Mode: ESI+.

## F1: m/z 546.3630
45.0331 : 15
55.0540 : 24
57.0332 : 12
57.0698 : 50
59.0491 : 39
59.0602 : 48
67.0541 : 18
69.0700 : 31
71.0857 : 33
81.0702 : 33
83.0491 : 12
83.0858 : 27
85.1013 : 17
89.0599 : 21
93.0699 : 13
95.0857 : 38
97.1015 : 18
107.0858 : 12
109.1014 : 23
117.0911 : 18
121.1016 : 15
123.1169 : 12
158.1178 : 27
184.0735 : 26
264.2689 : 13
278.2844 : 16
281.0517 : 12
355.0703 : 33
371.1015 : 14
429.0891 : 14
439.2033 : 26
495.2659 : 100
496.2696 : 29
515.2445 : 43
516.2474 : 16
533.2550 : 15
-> Fragments with one fitting formula: 158.1178 C8H16NO2+, 123.1169 C9H15+, 121.1016 C9H13+, 117.0911 C6H13O2+, 109.1014 C8H13+, 107.0858 C8H11+, 97.1015 C7H13+, 95.0857 C7H11+, 93.0699 C7H9+, 89.0599 C4H9O2+, 85.1013 C6H13+, 83.0858 C6H11+, 83.0491 C5H7O+, 81.0702 C6H9+, 71.0857 C5H11+, 69.0700 C5H9+, 67.0541 C5H7+, 59.0602 C2H7N2+, 59.0491 C3H7O+, 57.0698 C4H9+, 57.0332 C3H5O+, 55.0540 C4H7+, 45.0331 C2H5O+. Possible markers: 89.0599 (polyethylene glycol unit). Elutes at 15.5 min.

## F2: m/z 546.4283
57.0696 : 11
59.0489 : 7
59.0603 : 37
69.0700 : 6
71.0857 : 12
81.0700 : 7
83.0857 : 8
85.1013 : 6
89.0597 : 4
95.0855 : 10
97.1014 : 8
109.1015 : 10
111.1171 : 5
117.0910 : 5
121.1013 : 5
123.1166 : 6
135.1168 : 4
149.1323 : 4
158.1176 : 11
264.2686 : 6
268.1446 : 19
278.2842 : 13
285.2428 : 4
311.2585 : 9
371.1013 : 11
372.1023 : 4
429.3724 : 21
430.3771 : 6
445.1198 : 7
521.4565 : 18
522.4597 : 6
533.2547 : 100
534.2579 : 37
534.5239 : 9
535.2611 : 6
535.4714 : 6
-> Fragments with one fitting formula: 158.1176 C8H16NO2+, 123.1166 C9H15+, 121.1013 C9H13+, 117.0910 C6H13O2+, 109.1015 C8H13+, 97.1014 C7H13+, 95.0855 C7H11+, 85.1013 C6H13+, 83.0857 C6H11+, 81.0700 C6H9+, 71.0857 C5H11+, 69.0700 C5H9+, 59.0603 C2H7N2+, 59.0489 C3H7O+, 57.0696 C4H9+. Elutes at 15.5 min.

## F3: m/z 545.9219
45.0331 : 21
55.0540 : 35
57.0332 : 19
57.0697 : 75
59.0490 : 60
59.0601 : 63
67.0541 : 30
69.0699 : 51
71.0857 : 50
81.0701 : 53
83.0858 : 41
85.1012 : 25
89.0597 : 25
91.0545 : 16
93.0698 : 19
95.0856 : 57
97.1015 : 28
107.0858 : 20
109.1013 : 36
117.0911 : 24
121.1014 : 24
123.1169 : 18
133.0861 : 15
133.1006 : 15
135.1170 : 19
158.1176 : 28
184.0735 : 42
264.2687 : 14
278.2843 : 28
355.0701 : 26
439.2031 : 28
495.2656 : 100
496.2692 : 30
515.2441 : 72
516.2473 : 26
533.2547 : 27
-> Fragments with one fitting formula: 158.1176 C8H16NO2+, 135.1170 C10H15+, 123.1169 C9H15+, 121.1014 C9H13+, 117.0911 C6H13O2+, 109.1013 C8H13+, 107.0858 C8H11+, 97.1015 C7H13+, 95.0856 C7H11+, 93.0698 C7H9+, 91.0545 C7H7+, 89.0597 C4H9O2+, 85.1012 C6H13+, 83.0858 C6H11+, 81.0701 C6H9+, 71.0857 C5H11+, 69.0699 C5H9+, 67.0541 C5H7+, 59.0601 C2H7N2+, 59.0490 C3H7O+, 57.0697 C4H9+, 57.0332 C3H5O+, 55.0540 C4H7+, 45.0331 C2H5O+. Possible markers: 91.0545 (benzyl or tropylium), 89.0597 (polyethylene glycol unit). Elutes at 15.5 min.

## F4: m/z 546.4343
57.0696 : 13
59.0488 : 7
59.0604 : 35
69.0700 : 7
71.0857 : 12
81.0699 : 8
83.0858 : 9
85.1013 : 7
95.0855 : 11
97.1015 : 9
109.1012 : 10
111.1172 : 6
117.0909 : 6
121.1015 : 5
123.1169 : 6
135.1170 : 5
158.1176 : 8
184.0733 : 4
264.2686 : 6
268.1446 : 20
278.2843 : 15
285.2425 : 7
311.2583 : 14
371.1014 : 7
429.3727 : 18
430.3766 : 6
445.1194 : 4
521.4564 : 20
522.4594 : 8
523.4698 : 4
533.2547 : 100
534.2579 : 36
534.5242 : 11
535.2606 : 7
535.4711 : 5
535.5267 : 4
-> Fragments with one fitting formula: 158.1176 C8H16NO2+, 123.1169 C9H15+, 121.1015 C9H13+, 117.0909 C6H13O2+, 111.1172 C8H15+, 109.1012 C8H13+, 97.1015 C7H13+, 95.0855 C7H11+, 85.1013 C6H13+, 83.0858 C6H11+, 81.0699 C6H9+, 71.0857 C5H11+, 69.0700 C5H9+, 59.0604 C2H7N2+, 59.0488 C3H7O+, 57.0696 C4H9+. Elutes at 15.5 min.

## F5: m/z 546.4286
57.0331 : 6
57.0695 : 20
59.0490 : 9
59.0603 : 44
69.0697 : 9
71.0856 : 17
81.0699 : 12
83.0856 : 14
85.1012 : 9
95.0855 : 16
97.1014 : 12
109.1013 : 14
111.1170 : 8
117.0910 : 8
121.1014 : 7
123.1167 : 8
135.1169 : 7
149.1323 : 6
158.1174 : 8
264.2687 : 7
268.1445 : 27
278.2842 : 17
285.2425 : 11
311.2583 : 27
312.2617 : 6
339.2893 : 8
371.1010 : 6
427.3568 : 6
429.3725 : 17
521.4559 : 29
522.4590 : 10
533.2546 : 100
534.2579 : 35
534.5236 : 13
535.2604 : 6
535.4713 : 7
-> Fragments with one fitting formula: 158.1174 C8H16NO2+, 149.1323 C11H17+, 135.1169 C10H15+, 123.1167 C9H15+, 121.1014 C9H13+, 117.0910 C6H13O2+, 111.1170 C8H15+, 109.1013 C8H13+, 97.1014 C7H13+, 95.0855 C7H11+, 85.1012 C6H13+, 83.0856 C6H11+, 81.0699 C6H9+, 71.0856 C5H11+, 69.0697 C5H9+, 59.0603 C2H7N2+, 59.0490 C3H7O+, 57.0695 C4H9+, 57.0331 C3H5O+. Elutes at 15.5 min.

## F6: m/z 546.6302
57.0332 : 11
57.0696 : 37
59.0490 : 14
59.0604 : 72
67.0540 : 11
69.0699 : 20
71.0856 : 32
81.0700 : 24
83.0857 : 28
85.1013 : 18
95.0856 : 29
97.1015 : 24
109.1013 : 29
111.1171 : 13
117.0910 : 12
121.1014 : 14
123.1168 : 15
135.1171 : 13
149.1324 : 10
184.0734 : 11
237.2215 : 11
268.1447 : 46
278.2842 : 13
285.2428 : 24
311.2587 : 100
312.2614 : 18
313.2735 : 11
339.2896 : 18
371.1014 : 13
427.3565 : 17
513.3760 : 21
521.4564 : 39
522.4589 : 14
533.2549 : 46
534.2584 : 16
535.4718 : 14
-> Fragments with one fitting formula: 149.1324 C11H17+, 135.1171 C10H15+, 123.1168 C9H15+, 121.1014 C9H13+, 117.0910 C6H13O2+, 111.1171 C8H15+, 109.1013 C8H13+, 97.1015 C7H13+, 95.0856 C7H11+, 85.1013 C6H13+, 83.0857 C6H11+, 81.0700 C6H9+, 71.0856 C5H11+, 69.0699 C5H9+, 67.0540 C5H7+, 59.0604 C2H7N2+, 59.0490 C3H7O+, 57.0696 C4H9+, 57.0332 C3H5O+. Elutes at 15.5 min.

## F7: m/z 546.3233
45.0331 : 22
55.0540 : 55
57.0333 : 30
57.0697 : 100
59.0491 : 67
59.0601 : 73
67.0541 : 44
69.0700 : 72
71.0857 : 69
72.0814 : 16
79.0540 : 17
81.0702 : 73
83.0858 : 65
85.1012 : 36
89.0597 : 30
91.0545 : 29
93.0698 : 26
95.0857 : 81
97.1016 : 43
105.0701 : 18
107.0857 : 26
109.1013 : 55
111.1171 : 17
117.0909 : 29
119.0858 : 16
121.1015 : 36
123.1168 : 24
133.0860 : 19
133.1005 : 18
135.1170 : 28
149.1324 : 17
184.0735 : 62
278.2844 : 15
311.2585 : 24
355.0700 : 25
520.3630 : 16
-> Fragments with one fitting formula: 149.1324 C11H17+, 135.1170 C10H15+, 123.1168 C9H15+, 121.1015 C9H13+, 119.0858 C9H11+, 117.0909 C6H13O2+, 111.1171 C8H15+, 109.1013 C8H13+, 107.0857 C8H11+, 105.0701 C8H9+, 97.1016 C7H13+, 95.0857 C7H11+, 93.0698 C7H9+, 91.0545 C7H7+, 89.0597 C4H9O2+, 85.1012 C6H13+, 83.0858 C6H11+, 81.0702 C6H9+, 79.0540 C6H7+, 71.0857 C5H11+, 69.0700 C5H9+, 67.0541 C5H7+, 59.0601 C2H7N2+, 59.0491 C3H7O+, 57.0697 C4H9+, 57.0333 C3H5O+, 55.0540 C4H7+, 45.0331 C2H5O+. Possible markers: 91.0545 (benzyl or tropylium), 89.0597 (polyethylene glycol unit). Elutes at 15.5 min.

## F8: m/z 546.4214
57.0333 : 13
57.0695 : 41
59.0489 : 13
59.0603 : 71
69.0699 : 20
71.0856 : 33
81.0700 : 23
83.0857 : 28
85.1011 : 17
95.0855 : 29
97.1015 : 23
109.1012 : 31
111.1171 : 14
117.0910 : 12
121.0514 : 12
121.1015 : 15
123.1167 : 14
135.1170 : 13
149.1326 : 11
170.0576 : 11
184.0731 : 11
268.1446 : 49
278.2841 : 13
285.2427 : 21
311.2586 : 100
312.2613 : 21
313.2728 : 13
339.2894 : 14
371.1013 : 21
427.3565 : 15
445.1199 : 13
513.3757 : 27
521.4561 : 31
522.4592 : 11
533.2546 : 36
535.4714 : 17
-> Fragments with one fitting formula: 149.1326 C11H17+, 135.1170 C10H15+, 123.1167 C9H15+, 121.1015 C9H13+, 121.0514 C5H5N4+, 117.0910 C6H13O2+, 111.1171 C8H15+, 109.1012 C8H13+, 97.1015 C7H13+, 95.0855 C7H11+, 85.1011 C6H13+, 83.0857 C6H11+, 81.0700 C6H9+, 71.0856 C5H11+, 69.0699 C5H9+, 59.0603 C2H7N2+, 59.0489 C3H7O+, 57.0695 C4H9+, 57.0333 C3H5O+. Elutes at 15.5 min.

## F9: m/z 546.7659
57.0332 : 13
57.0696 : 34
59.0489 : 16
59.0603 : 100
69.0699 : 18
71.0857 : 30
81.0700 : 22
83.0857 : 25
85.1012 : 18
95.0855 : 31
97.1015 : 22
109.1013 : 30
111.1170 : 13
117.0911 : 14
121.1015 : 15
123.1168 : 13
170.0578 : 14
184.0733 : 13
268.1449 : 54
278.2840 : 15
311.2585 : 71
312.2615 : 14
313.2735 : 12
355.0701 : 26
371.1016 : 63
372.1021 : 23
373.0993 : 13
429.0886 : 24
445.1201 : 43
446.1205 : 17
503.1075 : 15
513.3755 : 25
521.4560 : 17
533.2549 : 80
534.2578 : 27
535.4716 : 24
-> Fragments with one fitting formula: 123.1168 C9H15+, 121.1015 C9H13+, 117.0911 C6H13O2+, 111.1170 C8H15+, 109.1013 C8H13+, 97.1015 C7H13+, 95.0855 C7H11+, 85.1012 C6H13+, 83.0857 C6H11+, 81.0700 C6H9+, 71.0857 C5H11+, 69.0699 C5H9+, 59.0603 C2H7N2+, 59.0489 C3H7O+, 57.0696 C4H9+, 57.0332 C3H5O+. Elutes at 15.6 min.

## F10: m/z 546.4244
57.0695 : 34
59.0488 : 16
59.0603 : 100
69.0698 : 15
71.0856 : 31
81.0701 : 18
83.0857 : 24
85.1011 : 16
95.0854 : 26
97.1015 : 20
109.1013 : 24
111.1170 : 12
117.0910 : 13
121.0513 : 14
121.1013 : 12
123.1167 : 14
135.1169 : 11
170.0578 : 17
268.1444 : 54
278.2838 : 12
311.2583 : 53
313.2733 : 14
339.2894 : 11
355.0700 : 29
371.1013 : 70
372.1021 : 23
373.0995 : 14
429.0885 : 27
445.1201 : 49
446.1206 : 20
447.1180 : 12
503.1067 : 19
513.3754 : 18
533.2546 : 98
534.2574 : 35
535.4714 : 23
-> Fragments with one fitting formula: 135.1169 C10H15+, 123.1167 C9H15+, 121.1013 C9H13+, 121.0513 C5H5N4+, 117.0910 C6H13O2+, 111.1170 C8H15+, 109.1013 C8H13+, 97.1015 C7H13+, 95.0854 C7H11+, 85.1011 C6H13+, 83.0857 C6H11+, 81.0701 C6H9+, 71.0856 C5H11+, 69.0698 C5H9+, 59.0603 C2H7N2+, 59.0488 C3H7O+, 57.0695 C4H9+. Elutes at 15.6 min.

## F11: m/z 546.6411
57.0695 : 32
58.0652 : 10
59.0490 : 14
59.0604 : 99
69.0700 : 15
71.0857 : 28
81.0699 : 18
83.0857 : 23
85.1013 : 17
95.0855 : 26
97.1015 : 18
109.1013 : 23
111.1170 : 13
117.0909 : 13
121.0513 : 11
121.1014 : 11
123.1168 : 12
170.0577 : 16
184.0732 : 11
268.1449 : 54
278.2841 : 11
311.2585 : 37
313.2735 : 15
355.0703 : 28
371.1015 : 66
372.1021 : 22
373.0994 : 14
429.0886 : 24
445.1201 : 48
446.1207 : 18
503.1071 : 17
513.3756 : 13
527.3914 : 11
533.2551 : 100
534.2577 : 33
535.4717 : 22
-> Fragments with one fitting formula: 123.1168 C9H15+, 121.1014 C9H13+, 121.0513 C5H5N4+, 117.0909 C6H13O2+, 111.1170 C8H15+, 109.1013 C8H13+, 97.1015 C7H13+, 95.0855 C7H11+, 85.1013 C6H13+, 83.0857 C6H11+, 81.0699 C6H9+, 71.0857 C5H11+, 69.0700 C5H9+, 59.0604 C2H7N2+, 59.0490 C3H7O+, 58.0652 C3H8N+, 57.0695 C4H9+. Elutes at 15.6 min.

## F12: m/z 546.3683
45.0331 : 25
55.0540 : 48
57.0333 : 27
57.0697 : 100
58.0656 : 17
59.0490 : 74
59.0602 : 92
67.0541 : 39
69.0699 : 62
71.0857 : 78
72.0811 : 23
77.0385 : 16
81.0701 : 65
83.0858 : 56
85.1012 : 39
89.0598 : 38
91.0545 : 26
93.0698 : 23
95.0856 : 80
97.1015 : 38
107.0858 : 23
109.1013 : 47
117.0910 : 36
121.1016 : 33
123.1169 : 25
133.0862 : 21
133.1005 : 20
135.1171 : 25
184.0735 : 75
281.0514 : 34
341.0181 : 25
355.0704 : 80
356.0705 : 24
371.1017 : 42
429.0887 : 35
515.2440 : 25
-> Fragments with one fitting formula: 135.1171 C10H15+, 123.1169 C9H15+, 121.1016 C9H13+, 117.0910 C6H13O2+, 109.1013 C8H13+, 107.0858 C8H11+, 97.1015 C7H13+, 95.0856 C7H11+, 93.0698 C7H9+, 91.0545 C7H7+, 89.0598 C4H9O2+, 85.1012 C6H13+, 83.0858 C6H11+, 81.0701 C6H9+, 77.0385 C6H5+, 72.0811 C4H10N+, 71.0857 C5H11+, 69.0699 C5H9+, 67.0541 C5H7+, 59.0602 C2H7N2+, 59.0490 C3H7O+, 58.0656 C3H8N+, 57.0697 C4H9+, 57.0333 C3H5O+, 55.0540 C4H7+, 45.0331 C2H5O+. Possible markers: 91.0545 (benzyl or tropylium), 89.0598 (polyethylene glycol unit). Elutes at 15.6 min.

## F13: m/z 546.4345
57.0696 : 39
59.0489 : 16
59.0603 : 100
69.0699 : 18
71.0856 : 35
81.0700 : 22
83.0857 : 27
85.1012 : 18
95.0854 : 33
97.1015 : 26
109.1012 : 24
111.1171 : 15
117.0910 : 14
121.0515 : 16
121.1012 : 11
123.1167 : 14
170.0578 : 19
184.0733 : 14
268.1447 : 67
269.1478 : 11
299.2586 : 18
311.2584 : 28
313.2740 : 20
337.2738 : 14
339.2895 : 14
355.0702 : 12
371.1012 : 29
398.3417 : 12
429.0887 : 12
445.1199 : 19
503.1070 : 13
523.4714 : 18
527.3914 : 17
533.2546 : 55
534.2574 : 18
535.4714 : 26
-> Fragments with one fitting formula: 123.1167 C9H15+, 121.1012 C9H13+, 117.0910 C6H13O2+, 111.1171 C8H15+, 109.1012 C8H13+, 97.1015 C7H13+, 95.0854 C7H11+, 85.1012 C6H13+, 83.0857 C6H11+, 81.0700 C6H9+, 71.0856 C5H11+, 69.0699 C5H9+, 59.0603 C2H7N2+, 59.0489 C3H7O+, 57.0696 C4H9+. Elutes at 15.6 min.

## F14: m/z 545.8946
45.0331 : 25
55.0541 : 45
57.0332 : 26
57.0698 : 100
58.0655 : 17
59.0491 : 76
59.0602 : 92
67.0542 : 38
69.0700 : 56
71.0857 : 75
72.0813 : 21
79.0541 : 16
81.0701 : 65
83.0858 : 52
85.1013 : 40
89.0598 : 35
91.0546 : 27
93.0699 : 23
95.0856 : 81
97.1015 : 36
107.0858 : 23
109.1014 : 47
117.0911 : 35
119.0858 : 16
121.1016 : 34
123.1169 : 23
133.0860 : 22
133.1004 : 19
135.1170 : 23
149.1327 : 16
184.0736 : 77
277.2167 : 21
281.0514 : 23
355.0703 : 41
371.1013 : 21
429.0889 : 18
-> Fragments with one fitting formula: 149.1327 C11H17+, 135.1170 C10H15+, 123.1169 C9H15+, 121.1016 C9H13+, 119.0858 C9H11+, 117.0911 C6H13O2+, 109.1014 C8H13+, 107.0858 C8H11+, 97.1015 C7H13+, 95.0856 C7H11+, 93.0699 C7H9+, 91.0546 C7H7+, 89.0598 C4H9O2+, 85.1013 C6H13+, 83.0858 C6H11+, 81.0701 C6H9+, 79.0541 C6H7+, 71.0857 C5H11+, 69.0700 C5H9+, 67.0542 C5H7+, 59.0602 C2H7N2+, 59.0491 C3H7O+, 58.0655 C3H8N+, 57.0698 C4H9+, 57.0332 C3H5O+, 55.0541 C4H7+, 45.0331 C2H5O+. Possible markers: 91.0546 (benzyl or tropylium), 89.0598 (polyethylene glycol unit). Elutes at 15.6 min.

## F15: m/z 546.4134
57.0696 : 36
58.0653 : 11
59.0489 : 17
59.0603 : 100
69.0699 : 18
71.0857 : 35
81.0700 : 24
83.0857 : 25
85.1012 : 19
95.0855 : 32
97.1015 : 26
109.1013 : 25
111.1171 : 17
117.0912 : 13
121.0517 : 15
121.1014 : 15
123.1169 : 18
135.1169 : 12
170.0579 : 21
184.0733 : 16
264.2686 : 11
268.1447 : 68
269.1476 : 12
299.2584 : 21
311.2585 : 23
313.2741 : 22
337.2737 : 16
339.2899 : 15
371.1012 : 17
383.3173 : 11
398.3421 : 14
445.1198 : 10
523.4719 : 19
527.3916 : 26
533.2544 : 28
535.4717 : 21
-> Fragments with one fitting formula: 135.1169 C10H15+, 123.1169 C9H15+, 121.1014 C9H13+, 117.0912 C6H13O2+, 111.1171 C8H15+, 109.1013 C8H13+, 97.1015 C7H13+, 95.0855 C7H11+, 85.1012 C6H13+, 83.0857 C6H11+, 81.0700 C6H9+, 71.0857 C5H11+, 69.0699 C5H9+, 59.0603 C2H7N2+, 59.0489 C3H7O+, 58.0653 C3H8N+, 57.0696 C4H9+. Elutes at 15.6 min.

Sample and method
Source given for the study: Water
Material: river water passive sampler extract
Method: pre-defined method, reversed-phase LC-HRMS
Repository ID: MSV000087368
